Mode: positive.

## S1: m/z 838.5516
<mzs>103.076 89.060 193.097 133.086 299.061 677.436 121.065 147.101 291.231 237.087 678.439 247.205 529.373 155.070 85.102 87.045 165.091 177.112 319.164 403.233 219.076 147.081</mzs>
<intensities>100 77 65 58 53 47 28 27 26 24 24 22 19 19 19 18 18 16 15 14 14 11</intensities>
<annotation>"C5H11O2+" "C4H9O2+" "" "C6H13O3+" "C9H15O11+" "C31H65O15+ (loss of C11H15N)" "C8H9O+" "C7H15O3+" "C19H31O2+" "" "C34H64NO12+ (loss of C8H16O3)" "C17H27O+" "C29H53O8+" "" "C6H13+" "C4H7O2+" "C10H13O2+" "C8H17O4+" "" "C20H35O8+" "" "C10H11O+"</annotation>
Best ion formula, uncertain: C42H80NO15+. Confidence 0.76. tR 455 s.

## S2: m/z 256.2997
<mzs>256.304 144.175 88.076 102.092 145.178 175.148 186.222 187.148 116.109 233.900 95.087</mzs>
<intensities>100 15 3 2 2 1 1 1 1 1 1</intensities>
Fragments with one fitting formula: 144.175 C9H22N+. Formula candidates: C17H38N+, score 0.49. tR 453 s.

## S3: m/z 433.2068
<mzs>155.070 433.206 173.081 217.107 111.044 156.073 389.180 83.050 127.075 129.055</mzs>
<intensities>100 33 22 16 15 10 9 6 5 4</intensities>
<annotation>"" "C20H33O10+ (precursor)" "" "C10H17O5+" "C6H7O2+" "" "C18H29O9+ (loss of C2H4O)" "C5H7O+" "C7H11O2+" "C6H9O3+"</annotation>
Tentatively 1,4,7,14,17,20-hexaoxacyclohexacosane-8,13,21,26-tetrone, O=C1CCCCC(=O)OCCOCCOC(=O)CCCCC(=O)OCCOCCO1 (C20H32O10, [M+H]+). Likely class: Carboxylic acids and derivatives. Confidence 0.67. tR 452 s.
Chance of each structure for C20H32O10 [M+H]+: 1,4,7,14,17,20-hexaoxacyclohexacosane-8,13,21,26-tetrone, O=C1CCCCC(=O)OCCOCCOC(=O)CCCCC(=O)OCCOCCO1: 0.67 | none of these: 0.33

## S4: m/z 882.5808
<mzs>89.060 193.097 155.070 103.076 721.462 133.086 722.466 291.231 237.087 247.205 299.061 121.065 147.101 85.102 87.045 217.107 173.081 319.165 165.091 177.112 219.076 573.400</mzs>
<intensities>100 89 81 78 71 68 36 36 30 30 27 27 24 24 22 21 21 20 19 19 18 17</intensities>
<annotation>"C4H9O2+" "" "" "C5H11O2+" "C33H69O16+ (loss of C11H15N)" "C6H13O3+" "C36H68NO13+ (loss of C8H16O3)" "C19H31O2+" "" "C17H27O+" "C9H15O11+" "C8H9O+" "C7H15O3+" "C6H13+" "C4H7O2+" "C10H17O5+" "" "" "C10H13O2+" "C8H17O4+" "" "C31H57O9+"</annotation>
Best ion formula, uncertain: C44H84NO16+. Confidence 0.69. tR 452 s.

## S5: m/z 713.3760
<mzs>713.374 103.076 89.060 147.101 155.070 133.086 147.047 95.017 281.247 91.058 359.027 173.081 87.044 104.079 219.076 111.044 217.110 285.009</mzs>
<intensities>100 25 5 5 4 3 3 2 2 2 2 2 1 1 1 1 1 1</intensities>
Fragments with one fitting formula: 89.060 C4H9O2+, 87.044 C4H7O2+. Often a marker: 89.060 (polyethylene glycol unit); isomers are possible. tR 453 s.

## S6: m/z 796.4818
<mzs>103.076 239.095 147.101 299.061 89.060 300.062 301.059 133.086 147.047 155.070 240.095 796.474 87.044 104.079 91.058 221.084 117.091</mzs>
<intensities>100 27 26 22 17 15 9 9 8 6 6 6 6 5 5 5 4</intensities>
<annotation>"C5H11O2+" "" "C7H15O3+" "C9H15O11+" "C4H9O2+" "" "" "C6H13O3+" "" "" "" "" "C4H7O2+" "" "" "" "C6H13O2+"</annotation>
Best ion formula, uncertain: C35H74NO18+. A better scan would help confirm this. Confidence 0.71. tR 453 s.

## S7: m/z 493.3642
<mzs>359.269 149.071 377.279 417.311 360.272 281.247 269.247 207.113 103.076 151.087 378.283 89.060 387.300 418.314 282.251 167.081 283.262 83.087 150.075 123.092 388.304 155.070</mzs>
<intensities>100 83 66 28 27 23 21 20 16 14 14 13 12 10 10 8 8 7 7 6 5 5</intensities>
<annotation>"C22H35N2O2+ (loss of C6H14O3)" "C8H9N2O+" "C22H37N2O3+ (loss of C6H12O2)" "C25H41N2O3+ (loss of C3H8O2)" "" "C18H33O2+" "C17H33O2+" "C11H15N2O2+" "C5H11O2+" "C8H11N2O+" "" "" "C24H39N2O2+ (loss of C4H10O3)" "" "" "C8H11N2O2+" "C18H35O2+" "C6H11+" "" "C7H11N2+" "" ""</annotation>
Ion C28H49N2O5+, likely [M+H]+ of C28H48N2O5; structure open. Confidence 0.82. tR 454 s.

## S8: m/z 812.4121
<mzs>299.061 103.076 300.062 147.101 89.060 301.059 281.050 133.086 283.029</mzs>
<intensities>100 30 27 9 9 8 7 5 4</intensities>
Likely siloxane background ion. Confidence 0.95. tR 454 s.

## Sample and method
Species: Homo sapiens
MS platform: Q Exactive
Preparation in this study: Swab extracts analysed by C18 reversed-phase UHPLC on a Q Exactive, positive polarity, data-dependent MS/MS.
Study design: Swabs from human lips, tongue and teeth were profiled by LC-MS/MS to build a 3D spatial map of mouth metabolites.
Method: C18 RP-UHPLC, Q Exactive, positive mode
Material: mouth swab
Data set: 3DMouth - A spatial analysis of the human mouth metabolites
